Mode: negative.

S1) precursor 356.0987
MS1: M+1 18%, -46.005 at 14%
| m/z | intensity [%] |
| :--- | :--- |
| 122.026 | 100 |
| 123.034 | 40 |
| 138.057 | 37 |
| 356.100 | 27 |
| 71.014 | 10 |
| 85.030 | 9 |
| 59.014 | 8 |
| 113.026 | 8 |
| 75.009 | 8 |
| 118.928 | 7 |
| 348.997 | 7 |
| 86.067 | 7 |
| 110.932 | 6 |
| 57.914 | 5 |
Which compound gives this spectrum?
Best ion formula, uncertain: C15H18NO9-. Retention 6.6 min. CE 53.

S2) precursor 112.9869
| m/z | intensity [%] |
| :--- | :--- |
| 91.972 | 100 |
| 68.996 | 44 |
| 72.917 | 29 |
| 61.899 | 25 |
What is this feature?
Likely inorganic or metal-containing ion. Retention 7.0 min. CE 53.

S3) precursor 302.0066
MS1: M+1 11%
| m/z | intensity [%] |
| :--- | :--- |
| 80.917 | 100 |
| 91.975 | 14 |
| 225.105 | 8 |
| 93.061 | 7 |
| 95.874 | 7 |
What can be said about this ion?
Likely inorganic or metal-containing ion. Retention 7.7 min. CE 53.

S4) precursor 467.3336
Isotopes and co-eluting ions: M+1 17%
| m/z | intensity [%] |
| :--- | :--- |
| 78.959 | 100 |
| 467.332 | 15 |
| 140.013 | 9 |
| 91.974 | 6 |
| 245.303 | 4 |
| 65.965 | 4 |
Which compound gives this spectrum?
A weak lead: LPE O-18:0, C23H50NO6P, [M-H]-. The selected precursor is its M+1 isotope peak. Retention 8.2 min. CE 53.

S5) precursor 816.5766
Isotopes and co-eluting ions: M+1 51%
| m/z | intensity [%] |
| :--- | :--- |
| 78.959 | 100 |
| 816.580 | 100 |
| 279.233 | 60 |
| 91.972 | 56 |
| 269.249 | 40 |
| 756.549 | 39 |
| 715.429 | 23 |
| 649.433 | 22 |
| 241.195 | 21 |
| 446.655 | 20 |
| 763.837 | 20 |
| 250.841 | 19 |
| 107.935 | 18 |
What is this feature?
Best ion formula, uncertain: C44H83NO10P-. Retention 8.4 min. CE 53.
Annotated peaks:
78.959: O3P-
269.249: C17H33O2-
279.233: C18H31O2-
816.580: C44H83NO10P- (precursor)

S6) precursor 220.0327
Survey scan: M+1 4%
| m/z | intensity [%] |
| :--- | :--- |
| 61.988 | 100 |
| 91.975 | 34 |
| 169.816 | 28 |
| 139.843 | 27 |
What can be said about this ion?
Likely inorganic or metal-containing ion. Retention 8.7 min. CE 53.

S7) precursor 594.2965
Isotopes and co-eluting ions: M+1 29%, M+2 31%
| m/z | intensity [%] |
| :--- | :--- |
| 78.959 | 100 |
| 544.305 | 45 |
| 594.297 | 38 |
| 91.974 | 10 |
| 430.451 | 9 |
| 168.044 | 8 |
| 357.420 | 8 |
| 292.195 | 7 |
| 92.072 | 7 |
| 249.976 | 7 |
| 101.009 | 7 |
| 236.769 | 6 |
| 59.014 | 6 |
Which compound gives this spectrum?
No confident formula. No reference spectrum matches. Retention 9.4 min. CE 53.

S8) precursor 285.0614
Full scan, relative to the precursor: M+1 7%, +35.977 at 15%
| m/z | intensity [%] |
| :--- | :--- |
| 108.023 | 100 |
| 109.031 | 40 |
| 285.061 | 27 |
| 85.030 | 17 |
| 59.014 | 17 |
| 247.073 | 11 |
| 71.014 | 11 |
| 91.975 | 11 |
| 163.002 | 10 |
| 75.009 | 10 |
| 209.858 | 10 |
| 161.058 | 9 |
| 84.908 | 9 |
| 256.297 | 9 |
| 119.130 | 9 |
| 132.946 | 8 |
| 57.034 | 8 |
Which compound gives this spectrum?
Neutral losses: C6H8O6 to 109.031. Candidate ion formulas, none certain: C10H13ClF3N2O2- (51% of fragment height). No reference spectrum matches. Retention 9.5 min. CE 53.

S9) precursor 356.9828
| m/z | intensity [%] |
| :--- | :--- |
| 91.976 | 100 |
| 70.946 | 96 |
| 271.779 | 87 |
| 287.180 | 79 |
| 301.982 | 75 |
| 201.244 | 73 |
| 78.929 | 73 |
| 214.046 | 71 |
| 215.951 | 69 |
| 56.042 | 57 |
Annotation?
Likely inorganic or metal-containing ion. Retention 9.9 min. CE 53.

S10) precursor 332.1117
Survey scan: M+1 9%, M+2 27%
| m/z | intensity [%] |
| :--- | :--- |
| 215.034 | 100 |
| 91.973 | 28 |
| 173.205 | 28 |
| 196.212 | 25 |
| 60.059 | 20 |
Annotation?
Candidate ion formulas, none certain: C18H19FNO2S- (51% of fragment height). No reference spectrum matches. Retention 10.1 min. CE 53.

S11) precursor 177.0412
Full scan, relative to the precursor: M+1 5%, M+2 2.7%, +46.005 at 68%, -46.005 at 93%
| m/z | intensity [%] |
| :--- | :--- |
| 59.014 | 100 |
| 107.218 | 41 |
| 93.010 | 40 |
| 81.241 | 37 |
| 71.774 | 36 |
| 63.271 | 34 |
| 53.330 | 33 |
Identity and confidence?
Best ion formula, uncertain: C7H5N4O2-. A better scan would help confirm this. Much of the strong signal is not assigned to this ion. Retention 10.4 min. CE 53.

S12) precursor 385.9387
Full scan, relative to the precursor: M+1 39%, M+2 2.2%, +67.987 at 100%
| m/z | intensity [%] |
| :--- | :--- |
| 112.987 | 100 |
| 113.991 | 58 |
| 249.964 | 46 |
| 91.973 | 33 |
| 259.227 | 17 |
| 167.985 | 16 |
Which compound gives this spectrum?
Likely inorganic or metal-containing ion. Retention 11.3 min. CE 53.

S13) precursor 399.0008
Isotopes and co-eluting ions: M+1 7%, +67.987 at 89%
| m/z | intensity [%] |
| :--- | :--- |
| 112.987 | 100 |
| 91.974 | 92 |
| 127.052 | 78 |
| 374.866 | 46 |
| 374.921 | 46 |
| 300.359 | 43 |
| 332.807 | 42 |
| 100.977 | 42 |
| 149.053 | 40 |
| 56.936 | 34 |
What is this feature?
Likely inorganic or metal-containing ion. Retention 11.8 min. CE 53.

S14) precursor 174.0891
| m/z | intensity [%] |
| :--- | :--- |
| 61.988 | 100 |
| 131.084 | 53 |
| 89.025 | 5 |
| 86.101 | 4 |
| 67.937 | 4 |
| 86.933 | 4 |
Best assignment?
Neutral losses: HNCO to 131.084. No confident formula. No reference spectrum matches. The spectrum may be mixed. Retention 13.0 min. CE 53.

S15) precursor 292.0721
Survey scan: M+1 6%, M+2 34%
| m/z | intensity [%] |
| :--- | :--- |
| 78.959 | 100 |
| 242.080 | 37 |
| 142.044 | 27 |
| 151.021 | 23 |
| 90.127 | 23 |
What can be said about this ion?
Candidate ion formulas, none certain: C8H20ClNO6P- (52% of fragment height). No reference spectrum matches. Retention 13.9 min. CE 53.

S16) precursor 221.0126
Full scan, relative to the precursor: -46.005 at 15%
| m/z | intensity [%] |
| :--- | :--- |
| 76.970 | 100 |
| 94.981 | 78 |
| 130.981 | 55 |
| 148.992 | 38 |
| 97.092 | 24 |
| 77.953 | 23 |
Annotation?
Likely inorganic or metal-containing ion. Retention 14.3 min. CE 53.

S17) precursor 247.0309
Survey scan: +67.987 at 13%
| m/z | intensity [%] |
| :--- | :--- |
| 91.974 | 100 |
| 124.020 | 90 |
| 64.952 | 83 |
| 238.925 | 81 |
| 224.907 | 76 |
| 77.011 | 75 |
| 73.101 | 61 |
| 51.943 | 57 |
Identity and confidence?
Likely inorganic or metal-containing ion. Retention 15.3 min. CE 53.

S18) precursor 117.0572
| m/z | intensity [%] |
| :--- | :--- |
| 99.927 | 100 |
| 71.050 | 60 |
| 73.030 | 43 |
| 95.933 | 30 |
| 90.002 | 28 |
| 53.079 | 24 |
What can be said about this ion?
No confident formula. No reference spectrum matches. The spectrum may be mixed. Retention 15.4 min. CE 53.

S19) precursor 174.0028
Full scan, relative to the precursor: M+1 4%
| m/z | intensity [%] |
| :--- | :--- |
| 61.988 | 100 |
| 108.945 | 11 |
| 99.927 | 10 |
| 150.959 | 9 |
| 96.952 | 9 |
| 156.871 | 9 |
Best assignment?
Likely inorganic or metal-containing ion. Retention 16.0 min. CE 53.

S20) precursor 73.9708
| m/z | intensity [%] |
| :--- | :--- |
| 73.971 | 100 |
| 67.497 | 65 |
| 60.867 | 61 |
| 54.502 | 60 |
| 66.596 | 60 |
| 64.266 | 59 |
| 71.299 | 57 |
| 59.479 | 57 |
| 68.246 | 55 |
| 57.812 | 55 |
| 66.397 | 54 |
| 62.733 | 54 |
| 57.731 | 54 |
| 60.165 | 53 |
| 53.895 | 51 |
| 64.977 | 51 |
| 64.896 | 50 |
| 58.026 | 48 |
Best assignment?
Likely inorganic or metal-containing ion. Retention 16.7 min. CE 53.

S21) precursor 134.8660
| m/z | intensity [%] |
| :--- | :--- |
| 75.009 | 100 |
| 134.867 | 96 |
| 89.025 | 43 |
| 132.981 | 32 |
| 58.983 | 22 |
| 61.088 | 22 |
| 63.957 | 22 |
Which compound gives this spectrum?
No confident formula. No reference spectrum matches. The spectrum may be mixed. Retention 17.1 min. CE 53.

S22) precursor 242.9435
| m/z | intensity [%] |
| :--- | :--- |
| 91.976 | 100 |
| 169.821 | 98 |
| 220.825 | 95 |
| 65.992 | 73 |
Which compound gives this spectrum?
Likely inorganic or metal-containing ion. Retention 20.5 min. CE 53.

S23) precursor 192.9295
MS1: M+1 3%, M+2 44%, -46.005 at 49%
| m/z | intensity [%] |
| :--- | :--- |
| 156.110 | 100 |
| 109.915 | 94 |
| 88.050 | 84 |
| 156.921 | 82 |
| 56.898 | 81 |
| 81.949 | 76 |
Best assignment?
Likely inorganic or metal-containing ion. Retention 22.1 min. CE 53.

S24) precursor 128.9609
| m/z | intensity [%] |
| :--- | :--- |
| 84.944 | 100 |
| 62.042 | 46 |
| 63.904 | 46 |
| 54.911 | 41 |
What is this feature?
Likely inorganic or metal-containing ion. The spectrum may be mixed. Retention 22.5 min. CE 53.

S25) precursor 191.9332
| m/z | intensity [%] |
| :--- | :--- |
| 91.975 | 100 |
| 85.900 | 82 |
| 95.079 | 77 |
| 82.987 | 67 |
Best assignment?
Likely inorganic or metal-containing ion. Retention 23.0 min. CE 53.

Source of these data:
Species: Rattus norvegicus
Mass spectrometer: Thermo Q Exactive Orbitrap
Run details: material: serum; time: 3 weeks treatment; treatment: fluoxetine; health: chronic social isolation (depression model); dose: 15 mg/kg/day; chromatography: HILIC; SeQuant ZIC-HILIC (150 x 2.1mm,5um)
Project: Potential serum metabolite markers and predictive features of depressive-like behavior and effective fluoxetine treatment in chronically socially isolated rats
